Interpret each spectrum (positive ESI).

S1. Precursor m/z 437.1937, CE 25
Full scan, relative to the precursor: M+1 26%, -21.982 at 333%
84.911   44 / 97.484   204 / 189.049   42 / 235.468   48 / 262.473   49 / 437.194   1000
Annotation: Best ion formula, uncertain: C24H30NaO6+. Another ion of the same compound would help confirm this. Observed at 938 s.

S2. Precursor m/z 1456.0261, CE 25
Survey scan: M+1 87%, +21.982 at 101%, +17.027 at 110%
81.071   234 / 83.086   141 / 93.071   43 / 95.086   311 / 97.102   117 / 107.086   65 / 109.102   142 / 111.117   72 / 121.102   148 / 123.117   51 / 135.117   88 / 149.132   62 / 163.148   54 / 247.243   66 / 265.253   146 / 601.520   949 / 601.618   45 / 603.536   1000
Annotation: The ion is C81H149O17P2+. Some main peaks are unassigned, so the spectrum may be mixed. Observed at 949 s.

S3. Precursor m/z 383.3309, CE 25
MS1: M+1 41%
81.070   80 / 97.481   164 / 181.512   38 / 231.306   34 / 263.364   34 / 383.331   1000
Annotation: Best ion formula, uncertain: C27H43O+. A better scan would help confirm this. Observed at 940 s.

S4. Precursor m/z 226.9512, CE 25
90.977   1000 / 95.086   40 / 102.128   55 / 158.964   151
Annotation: Likely salt cluster ion: C3HO4F3Na3+. Observed at 943 s.

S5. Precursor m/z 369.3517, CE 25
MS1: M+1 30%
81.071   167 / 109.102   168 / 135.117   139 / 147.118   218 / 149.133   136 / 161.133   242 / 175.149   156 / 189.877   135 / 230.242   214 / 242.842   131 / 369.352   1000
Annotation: Best ion formula, uncertain: C27H45+. Observed at 937 s.
Peaks:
- 81.071 C6H9+
- 109.102 C8H13+
- 135.117 C10H15+
- 147.118 C11H15+
- 149.133 C11H17+
- 161.133 C12H17+
- 175.149 C13H19+
- 369.352 C27H45+ (precursor)
Possible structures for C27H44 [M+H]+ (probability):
- 9,10-seco-5,7,10(19)-cholestatriene, C=C1CCCCC1=CC=C1CCCC2(C)C1CCC2C(C)CCCC(C)C (0.16)
- C=CC(C(C)C)C(C)C1CCC2C3CC=C4CCCCC4(C)C3CCC12C (0.07)
- C=C(CCCC(C)C)C1CCC2C3CC=C4CCCCC4(C)C3CCC12C (0.06)
- CC(CCCC1CC1)C1CCC2C3CC=C4CCCCC4(C)C3CCC12C (0.05)
- CC(C)=CCCC(C)C1CCC2C3CC=C4CCCCC4(C)C3CCC12C (0.05)
- not listed (0.61)

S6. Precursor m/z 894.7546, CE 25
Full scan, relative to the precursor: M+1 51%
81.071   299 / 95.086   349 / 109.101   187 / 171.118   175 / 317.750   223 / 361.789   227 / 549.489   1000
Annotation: C57H100NO6+; most likely C57H96O6 as [M+NH4]+. No structure assigned. Class: Glycerolipids. Observed at 943 s.
Peaks:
- 81.071 C6H9+
- 95.086 C7H11+
- 109.101 C8H13+
- 171.118 C13H15+
- 549.489 C35H65O4+

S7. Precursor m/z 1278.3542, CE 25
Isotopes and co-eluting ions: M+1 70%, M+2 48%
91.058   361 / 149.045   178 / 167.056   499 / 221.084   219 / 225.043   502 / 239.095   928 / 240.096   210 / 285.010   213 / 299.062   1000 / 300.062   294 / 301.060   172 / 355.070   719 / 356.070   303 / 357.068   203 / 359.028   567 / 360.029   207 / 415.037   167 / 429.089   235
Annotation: Reads as siloxane background ion. Observed at 946 s.

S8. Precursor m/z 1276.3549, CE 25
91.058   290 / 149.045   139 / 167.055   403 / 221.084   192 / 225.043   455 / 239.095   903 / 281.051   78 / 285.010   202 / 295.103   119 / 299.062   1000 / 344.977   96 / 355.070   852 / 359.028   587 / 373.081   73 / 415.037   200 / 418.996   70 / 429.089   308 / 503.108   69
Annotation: Reads as siloxane background ion. Observed at 946 s.

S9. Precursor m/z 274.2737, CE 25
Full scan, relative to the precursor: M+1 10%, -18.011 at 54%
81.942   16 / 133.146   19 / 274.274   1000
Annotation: Best ion formula, uncertain: C16H36NO2+. A better scan would help confirm this. Observed at 947 s.

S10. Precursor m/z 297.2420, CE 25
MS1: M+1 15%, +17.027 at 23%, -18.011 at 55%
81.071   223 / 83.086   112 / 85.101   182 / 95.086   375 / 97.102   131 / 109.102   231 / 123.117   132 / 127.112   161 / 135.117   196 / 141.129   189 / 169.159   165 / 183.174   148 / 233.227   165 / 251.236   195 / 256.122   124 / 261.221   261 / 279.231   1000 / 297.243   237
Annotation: The ion is C18H33O3+. Observed at 945 s.
Peaks:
- 81.071 C6H9+
- 83.086 C6H11+
- 85.101 C6H13+
- 95.086 C7H11+
- 97.102 C7H13+
- 109.102 C8H13+
- 123.117 C9H15+
- 127.112 C8H15O+
- 135.117 C10H15+
- 141.129 C9H17O+
- 169.159 C11H21O+
- 183.174 C12H23O+
- 233.227 C17H29+ loss of CH2O2 + H2O
- 297.243 C18H33O3+ (precursor)

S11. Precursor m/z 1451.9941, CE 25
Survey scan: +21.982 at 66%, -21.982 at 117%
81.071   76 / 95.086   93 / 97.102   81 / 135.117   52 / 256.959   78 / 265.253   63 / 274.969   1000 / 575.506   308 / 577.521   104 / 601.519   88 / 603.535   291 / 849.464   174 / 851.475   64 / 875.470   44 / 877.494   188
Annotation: Best ion formula, uncertain: C79H146NaO17P2+. Some main peaks are unassigned, so the spectrum may be mixed. Observed at 948 s.

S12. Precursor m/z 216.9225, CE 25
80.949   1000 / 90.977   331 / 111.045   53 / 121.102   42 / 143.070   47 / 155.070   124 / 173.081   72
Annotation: Likely salt cluster ion: C2H2O4ClNa4+. Observed at 946 s.

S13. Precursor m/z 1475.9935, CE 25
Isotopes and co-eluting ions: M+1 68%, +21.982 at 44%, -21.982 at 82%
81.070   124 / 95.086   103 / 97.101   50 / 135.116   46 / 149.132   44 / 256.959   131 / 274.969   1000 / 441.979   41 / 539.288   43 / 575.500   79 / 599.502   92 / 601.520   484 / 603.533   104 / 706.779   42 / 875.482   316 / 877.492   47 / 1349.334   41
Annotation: Best ion formula, uncertain: C81H146NaO17P2+. Observed at 937 s.

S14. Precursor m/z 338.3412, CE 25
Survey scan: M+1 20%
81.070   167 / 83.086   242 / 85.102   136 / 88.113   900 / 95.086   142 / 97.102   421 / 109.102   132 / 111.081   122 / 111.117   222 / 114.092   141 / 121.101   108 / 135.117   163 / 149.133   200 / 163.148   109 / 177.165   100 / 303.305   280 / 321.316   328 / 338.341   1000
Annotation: C22H44NO+; most likely C22H43NO as [M+H]+. No structure assigned. Class: Fatty Acyls. Observed at 945 s.
Peaks:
- 81.070 C6H9+
- 83.086 C6H11+
- 85.102 C6H13+
- 88.113 C5H14N+
- 95.086 C7H11+
- 97.102 C7H13+
- 109.102 C8H13+
- 111.081 C7H11O+
- 111.117 C8H15+
- 114.092 C6H12NO+
- 121.101 C9H13+
- 135.117 C10H15+
- 149.133 C11H17+
- 163.148 C12H19+
- 177.165 C13H21+
- 321.316 C22H41O+ loss of NH3
- 338.341 C22H44NO+ (precursor)

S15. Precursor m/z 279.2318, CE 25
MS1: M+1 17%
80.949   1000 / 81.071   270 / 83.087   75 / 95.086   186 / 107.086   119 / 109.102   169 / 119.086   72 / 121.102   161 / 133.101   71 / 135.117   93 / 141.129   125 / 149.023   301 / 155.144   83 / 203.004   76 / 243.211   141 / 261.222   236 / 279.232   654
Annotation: The ion is C18H31O2+. Class: Fatty Acyls. Observed at 933 s.
Peaks:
- 81.071 C6H9+
- 83.087 C6H11+
- 95.086 C7H11+
- 107.086 C8H11+
- 109.102 C8H13+
- 119.086 C9H11+
- 121.102 C9H13+
- 133.101 C10H13+
- 135.117 C10H15+
- 141.129 C9H17O+
- 155.144 C10H19O+
- 243.211 C18H27+ loss of 2 H2O
- 261.222 C18H29O+ loss of H2O
- 279.232 C18H31O2+ (precursor)

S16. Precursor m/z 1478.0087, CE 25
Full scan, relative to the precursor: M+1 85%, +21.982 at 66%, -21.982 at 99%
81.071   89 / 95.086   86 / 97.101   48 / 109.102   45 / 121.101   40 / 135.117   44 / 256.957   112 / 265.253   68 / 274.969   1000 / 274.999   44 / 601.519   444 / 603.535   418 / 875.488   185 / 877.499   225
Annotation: A weak lead: CL 72:5, C81H148O17P2, [M+Na]+. Some main peaks are unassigned, so the spectrum may be mixed. Observed at 949 s.

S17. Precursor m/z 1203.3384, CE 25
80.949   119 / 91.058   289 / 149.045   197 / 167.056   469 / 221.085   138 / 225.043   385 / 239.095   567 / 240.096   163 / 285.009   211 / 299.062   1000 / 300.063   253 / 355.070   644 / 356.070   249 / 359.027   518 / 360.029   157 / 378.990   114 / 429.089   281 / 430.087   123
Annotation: Reads as siloxane background ion. Observed at 935 s.

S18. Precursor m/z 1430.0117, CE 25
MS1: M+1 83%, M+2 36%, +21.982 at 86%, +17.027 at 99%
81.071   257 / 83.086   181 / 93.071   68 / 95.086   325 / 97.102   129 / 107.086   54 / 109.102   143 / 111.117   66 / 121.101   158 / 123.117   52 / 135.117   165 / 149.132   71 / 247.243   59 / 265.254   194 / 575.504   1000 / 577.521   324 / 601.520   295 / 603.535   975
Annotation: The ion is C79H147O17P2+. Some main peaks are unassigned, so the spectrum may be mixed. Observed at 947 s.

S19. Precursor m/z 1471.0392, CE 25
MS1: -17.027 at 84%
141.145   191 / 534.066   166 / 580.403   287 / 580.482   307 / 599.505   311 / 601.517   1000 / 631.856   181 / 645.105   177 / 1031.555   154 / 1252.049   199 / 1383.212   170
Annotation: Best ion formula, uncertain: C81H150NO17P2+. A better scan would help confirm this. Some main peaks are unassigned, so the spectrum may be mixed. Observed at 937 s.

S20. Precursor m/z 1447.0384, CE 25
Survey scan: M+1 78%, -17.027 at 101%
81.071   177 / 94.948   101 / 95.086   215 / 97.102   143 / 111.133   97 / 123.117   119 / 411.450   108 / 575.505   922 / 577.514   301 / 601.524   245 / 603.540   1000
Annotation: C79H150NO17P2+; most likely C79H146O17P2 as [M+NH4]+. No structure assigned. Some main peaks are unassigned, so the spectrum may be mixed. Observed at 948 s.

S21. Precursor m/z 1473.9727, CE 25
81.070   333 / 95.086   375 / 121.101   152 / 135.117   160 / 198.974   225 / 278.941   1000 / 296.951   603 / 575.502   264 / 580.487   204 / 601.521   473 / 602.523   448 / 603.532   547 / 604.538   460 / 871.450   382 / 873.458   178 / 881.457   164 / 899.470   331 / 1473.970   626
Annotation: Small ions: 121.101 C9H13+, 95.086 C7H11+, 81.070 C6H9+. The spectrum may be mixed. Observed at 950 s.

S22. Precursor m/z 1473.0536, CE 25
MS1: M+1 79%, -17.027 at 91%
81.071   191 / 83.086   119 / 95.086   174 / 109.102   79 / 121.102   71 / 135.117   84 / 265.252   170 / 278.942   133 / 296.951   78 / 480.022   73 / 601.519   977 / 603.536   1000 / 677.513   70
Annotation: The ion is C81H152NO17P2+. Some main peaks are unassigned, so the spectrum may be mixed. Observed at 949 s.

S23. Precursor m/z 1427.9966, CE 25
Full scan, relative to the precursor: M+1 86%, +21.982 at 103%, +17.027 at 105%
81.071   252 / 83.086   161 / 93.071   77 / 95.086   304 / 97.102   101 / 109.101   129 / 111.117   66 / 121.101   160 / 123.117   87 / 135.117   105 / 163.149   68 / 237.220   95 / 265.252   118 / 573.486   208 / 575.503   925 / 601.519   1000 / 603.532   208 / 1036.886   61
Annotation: The ion is C79H145O17P2+. Some main peaks are unassigned, so the spectrum may be mixed. Observed at 933 s.

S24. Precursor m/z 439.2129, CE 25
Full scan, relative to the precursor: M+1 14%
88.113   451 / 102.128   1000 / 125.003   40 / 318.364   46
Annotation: Formula candidates: C27H27N4O2+ (68% of fragment height). Small ions: 102.128 C6H16N+, 88.113 C5H14N+. Observed at 947 s.

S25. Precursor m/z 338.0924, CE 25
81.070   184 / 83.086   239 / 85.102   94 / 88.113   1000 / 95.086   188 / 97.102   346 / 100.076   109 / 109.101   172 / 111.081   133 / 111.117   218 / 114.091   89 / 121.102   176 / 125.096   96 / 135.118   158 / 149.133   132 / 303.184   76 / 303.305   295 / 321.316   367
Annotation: Small ions: 135.118 C10H15+, 125.096 C8H13O+, 121.102 C9H13+, 111.117 C8H15+, 111.081 C7H11O+, 109.101 C8H13+, 100.076 C5H10NO+, 97.102 C7H13+, 95.086 C7H11+, 88.113 C5H14N+, 85.102 C6H13+, 83.086 C6H11+, 81.070 C6H9+. The spectrum may be mixed. Observed at 949 s.

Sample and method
Organism or sample type: Homo sapiens
MS platform: Thermo Q Exactive Orbitrap
Sample metadata: blank injection
Run details: strain: RCC4; extract: methanol-chloroform lipid extraction; medium: DMEM with 10% fetal bovine serum; method: positive ion mode; material: renal cancer cells; genotype: control shRNA (shNC)
Study: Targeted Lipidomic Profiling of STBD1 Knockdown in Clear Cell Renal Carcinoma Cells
